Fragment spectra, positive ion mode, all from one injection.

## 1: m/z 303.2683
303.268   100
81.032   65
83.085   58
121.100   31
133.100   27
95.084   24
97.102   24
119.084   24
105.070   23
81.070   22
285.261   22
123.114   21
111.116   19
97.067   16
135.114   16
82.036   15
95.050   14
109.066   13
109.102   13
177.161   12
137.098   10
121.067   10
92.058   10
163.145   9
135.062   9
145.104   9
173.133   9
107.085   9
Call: Ion formula C21H35O+; adduct and structure open. It comes off at 435 s.

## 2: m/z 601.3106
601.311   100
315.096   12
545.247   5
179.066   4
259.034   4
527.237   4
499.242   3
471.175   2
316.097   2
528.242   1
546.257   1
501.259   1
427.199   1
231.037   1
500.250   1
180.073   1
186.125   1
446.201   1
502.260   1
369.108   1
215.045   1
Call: Likely formula C28H51O10P ([M+Na]+, ion C28H51NaO10P+). Estimated probability 0.83. It comes off at 441 s.

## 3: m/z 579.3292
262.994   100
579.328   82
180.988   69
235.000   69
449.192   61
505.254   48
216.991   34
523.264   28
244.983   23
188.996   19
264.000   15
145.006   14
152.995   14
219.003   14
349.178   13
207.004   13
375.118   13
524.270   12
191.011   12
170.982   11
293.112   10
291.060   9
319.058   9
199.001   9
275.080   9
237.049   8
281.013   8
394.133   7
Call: Ion formula probably C28H52O10P+. Estimated probability 0.67. It comes off at 441 s.

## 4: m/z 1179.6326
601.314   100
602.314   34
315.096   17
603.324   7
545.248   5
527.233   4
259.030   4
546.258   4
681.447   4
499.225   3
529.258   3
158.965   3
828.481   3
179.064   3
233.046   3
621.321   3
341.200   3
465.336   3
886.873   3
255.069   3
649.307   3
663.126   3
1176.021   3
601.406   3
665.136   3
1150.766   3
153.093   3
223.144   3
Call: Ion formula probably C56H102NaO20P2+. Another ion of the same compound would help confirm this. Some main peaks are unassigned, so the spectrum may be mixed. It comes off at 442 s.

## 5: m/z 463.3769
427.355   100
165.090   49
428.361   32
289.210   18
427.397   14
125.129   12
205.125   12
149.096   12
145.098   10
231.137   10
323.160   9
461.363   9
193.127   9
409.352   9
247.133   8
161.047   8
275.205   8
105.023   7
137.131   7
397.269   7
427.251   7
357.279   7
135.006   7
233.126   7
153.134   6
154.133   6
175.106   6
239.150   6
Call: Ion formula probably C29H51O4+. Estimated probability 0.79. It comes off at 444 s.

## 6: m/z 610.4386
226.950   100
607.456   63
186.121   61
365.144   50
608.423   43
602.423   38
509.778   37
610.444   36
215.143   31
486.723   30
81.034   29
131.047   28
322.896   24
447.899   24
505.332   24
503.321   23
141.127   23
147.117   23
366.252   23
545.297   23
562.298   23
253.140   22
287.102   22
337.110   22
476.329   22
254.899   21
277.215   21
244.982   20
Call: Fragments with one fitting formula: 147.117 C11H15+, 141.127 C9H17O+, 81.034 C5H5O+. It comes off at 446 s.

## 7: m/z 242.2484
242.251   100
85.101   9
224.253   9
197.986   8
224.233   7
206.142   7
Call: Ion formula probably C15H32NO+. This scan alone may not settle the call. It comes off at 448 s.

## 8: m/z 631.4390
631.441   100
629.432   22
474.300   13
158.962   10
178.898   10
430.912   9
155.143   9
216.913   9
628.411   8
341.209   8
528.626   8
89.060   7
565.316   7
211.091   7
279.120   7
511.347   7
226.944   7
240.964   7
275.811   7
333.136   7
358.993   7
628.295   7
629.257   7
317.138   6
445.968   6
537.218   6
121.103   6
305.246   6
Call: Fragments with one fitting formula: 155.143 C10H19O+, 89.060 C4H9O2+. Possible markers: 89.060 (polyethylene glycol unit). It comes off at 449 s.

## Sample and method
Organism or sample type: Homo sapiens
Acquired on: maXis
Material: feces
Data set: Danone fermentation study
Keywords: fecal, fermentation, fermented foods
